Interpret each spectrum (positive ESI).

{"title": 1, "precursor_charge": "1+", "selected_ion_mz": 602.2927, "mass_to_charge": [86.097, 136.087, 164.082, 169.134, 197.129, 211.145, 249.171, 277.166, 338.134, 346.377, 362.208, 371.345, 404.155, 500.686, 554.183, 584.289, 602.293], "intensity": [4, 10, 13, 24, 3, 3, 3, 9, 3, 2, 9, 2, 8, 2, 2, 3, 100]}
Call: Small ions: 169.134 C9H17N2O+, 136.087 C7H10N3+, 86.097 C5H12N+. Commonly read as 86.097 (leucine or isoleucine immonium), though other structures fit. No formula scored well. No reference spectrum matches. Retention time: 160 s.

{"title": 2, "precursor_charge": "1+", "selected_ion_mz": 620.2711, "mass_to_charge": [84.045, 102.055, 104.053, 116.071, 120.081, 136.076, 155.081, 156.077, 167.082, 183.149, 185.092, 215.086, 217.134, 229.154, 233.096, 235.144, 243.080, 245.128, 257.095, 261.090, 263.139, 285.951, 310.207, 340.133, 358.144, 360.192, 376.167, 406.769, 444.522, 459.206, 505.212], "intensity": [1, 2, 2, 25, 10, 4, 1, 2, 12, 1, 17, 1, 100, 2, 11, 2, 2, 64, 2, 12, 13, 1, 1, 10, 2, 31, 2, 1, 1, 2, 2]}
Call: Small ions: 167.082 C8H11N2O2+, 120.081 C8H10N+, 116.071 C5H10NO2+. No formula scored well. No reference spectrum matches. Retention time: 163 s.

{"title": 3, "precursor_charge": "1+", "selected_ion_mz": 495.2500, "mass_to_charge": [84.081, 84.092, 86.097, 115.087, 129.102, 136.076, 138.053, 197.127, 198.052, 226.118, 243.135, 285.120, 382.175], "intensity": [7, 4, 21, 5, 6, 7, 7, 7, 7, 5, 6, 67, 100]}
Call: Small ions: 136.076 C8H10NO+, 129.102 C6H13N2O+, 86.097 C5H12N+, 84.081 C5H10N+. Commonly read as 86.097 (leucine or isoleucine immonium), though other structures fit. No formula scored well. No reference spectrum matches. Retention time: 166 s.

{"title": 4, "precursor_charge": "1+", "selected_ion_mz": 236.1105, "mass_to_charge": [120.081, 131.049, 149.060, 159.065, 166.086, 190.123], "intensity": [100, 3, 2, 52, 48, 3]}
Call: Small ions: 120.081 C8H10N+. Commonly read as 120.081 (phenylalanine immonium), though other structures fit. No formula scored well. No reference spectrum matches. Retention time: 184 s.

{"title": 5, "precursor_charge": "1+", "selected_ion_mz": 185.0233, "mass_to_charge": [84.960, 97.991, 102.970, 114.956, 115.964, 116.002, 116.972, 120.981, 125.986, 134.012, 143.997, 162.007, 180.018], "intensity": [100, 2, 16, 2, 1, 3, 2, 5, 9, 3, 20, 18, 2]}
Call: Reads as calcium adduct ion (CaC5H9N2O3+). Estimated probability 0.93. Retention time: 204 s.

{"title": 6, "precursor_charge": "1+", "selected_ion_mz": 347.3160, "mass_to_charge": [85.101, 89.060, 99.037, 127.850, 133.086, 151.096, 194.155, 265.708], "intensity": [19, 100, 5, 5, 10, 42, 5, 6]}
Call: [M+H]+ of C20H42O4; probably 2-[2-(2-tetradecoxyethoxy)ethoxy]ethanol, CCCCCCCCCCCCCCOCCOCCOCCO or a near isomer. Class: Organooxygen compounds. Estimated probability 0.71. Retention time: 343 s.
Fragment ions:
151.096 = C6H15O4+
85.101 = C6H13+
Candidates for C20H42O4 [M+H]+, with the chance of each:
2-[2-(2-tetradecoxyethoxy)ethoxy]ethanol, CCCCCCCCCCCCCCOCCOCCOCCO: 71%
something else: 29%

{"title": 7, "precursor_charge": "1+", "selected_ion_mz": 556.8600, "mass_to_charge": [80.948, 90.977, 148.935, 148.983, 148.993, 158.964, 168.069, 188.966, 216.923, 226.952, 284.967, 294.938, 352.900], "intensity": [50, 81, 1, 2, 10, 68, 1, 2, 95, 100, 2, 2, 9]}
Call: Reads as inorganic or metal-containing ion. Estimated probability 0.80. Retention time: 462 s.

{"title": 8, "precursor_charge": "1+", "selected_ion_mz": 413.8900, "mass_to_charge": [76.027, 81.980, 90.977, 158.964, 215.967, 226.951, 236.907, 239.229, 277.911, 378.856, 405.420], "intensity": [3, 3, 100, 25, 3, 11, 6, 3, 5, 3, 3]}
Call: Reads as inorganic or metal-containing ion. Estimated probability 0.80. Retention time: 464 s.

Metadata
Listed for the study as a whole: Pseudomonas, Bacillus
Acquired on: Q Exactive
Medium: LB
Time: 24 hours
Dataset: Pseud Bac timecourse
